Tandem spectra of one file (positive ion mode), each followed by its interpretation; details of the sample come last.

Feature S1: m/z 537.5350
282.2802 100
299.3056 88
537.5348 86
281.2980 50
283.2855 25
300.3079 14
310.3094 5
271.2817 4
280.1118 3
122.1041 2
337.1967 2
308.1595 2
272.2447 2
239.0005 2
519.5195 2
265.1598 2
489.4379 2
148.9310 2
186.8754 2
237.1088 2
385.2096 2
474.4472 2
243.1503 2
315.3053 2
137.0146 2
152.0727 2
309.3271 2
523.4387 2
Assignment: [M+H]+ of C34H68N2O2; a weak lead is N-[2-(hexadecanoylamino)ethyl]hexadecanamide, CCCCCCCCCCCCCCCC(=O)NCCNC(=O)CCCCCCCCCCCCCCC or something close to it. Likely class: Fatty Acyls. Estimated probability 0.66. It comes off at 7.4 min.
Peak formulas, by exact mass: 537.5348: C34H69N2O2+ (precursor); 310.3094: C20H40NO+; 299.3056: C18H39N2O+; 282.2802: C18H36NO+
Possible structures for C34H68N2O2 [M+H]+ (probability): 0.66 N-[2-(hexadecanoylamino)ethyl]hexadecanamide, CCCCCCCCCCCCCCCC(=O)NCCNC(=O)CCCCCCCCCCCCCCC; 0.34 other

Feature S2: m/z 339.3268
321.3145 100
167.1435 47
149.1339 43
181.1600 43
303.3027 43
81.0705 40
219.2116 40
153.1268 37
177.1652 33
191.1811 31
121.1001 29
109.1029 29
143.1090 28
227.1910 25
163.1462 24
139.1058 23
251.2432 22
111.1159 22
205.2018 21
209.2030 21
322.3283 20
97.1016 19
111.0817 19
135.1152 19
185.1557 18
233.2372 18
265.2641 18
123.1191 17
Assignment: Ion formula C22H43O2+; adduct and structure open. It comes off at 6.9 min.

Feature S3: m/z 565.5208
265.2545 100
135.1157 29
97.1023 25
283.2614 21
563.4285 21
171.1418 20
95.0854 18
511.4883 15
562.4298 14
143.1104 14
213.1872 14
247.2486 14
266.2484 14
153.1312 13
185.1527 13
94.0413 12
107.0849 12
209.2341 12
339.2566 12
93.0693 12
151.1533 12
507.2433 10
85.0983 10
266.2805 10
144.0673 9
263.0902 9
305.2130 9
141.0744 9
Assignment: Tentative composition C36H69O4+. It comes off at 7.0 min.

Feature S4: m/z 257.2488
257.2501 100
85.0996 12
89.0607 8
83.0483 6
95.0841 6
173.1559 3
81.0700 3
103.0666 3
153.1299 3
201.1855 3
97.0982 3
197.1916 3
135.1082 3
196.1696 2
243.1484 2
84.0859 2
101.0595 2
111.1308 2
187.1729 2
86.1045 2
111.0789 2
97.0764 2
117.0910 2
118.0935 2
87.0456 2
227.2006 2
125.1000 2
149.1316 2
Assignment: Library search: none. No formula scored well. Losses from the precursor: C4H8 to 201.1855. By mass alone: 89.0607 C4H9O2+. It comes off at 6.8 min.

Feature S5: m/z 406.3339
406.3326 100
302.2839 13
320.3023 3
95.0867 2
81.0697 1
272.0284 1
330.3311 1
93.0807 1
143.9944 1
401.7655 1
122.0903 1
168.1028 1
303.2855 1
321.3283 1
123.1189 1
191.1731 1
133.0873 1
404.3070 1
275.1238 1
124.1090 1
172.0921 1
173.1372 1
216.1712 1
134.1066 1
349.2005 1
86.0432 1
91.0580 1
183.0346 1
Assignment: Tentative composition C25H44NO3+. A better scan would help confirm this. Estimated probability 0.80. It comes off at 6.8 min.
Peak formulas, by exact mass: 406.3326: C25H44NO3+ (precursor); 302.2839: C21H36N+; 168.1028: C9H14NO2+; 81.0697: C6H9+

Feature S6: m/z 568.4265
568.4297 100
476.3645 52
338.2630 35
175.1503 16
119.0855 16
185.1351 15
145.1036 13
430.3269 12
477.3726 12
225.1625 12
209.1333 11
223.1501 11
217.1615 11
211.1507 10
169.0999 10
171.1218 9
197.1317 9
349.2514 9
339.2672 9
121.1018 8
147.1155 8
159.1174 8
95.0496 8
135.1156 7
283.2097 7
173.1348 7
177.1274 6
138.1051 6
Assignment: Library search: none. No formula scored well. By mass alone: 159.1174 C12H15+, 121.1018 C9H13+, 119.0855 C9H11+, 95.0496 C6H7O+. It comes off at 7.8 min.

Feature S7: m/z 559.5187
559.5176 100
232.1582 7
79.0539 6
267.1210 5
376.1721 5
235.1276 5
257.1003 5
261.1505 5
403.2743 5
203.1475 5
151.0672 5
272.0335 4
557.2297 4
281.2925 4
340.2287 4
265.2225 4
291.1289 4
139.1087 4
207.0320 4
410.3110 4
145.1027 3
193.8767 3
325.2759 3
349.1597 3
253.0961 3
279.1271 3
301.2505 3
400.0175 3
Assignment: Tentative composition C34H68N2NaO2+. This ion alone may not settle the call. It comes off at 7.6 min.

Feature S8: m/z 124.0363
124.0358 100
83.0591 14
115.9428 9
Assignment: Tentative composition C4H7NNaO2+. A better scan would help confirm this. It comes off at 7.8 min.
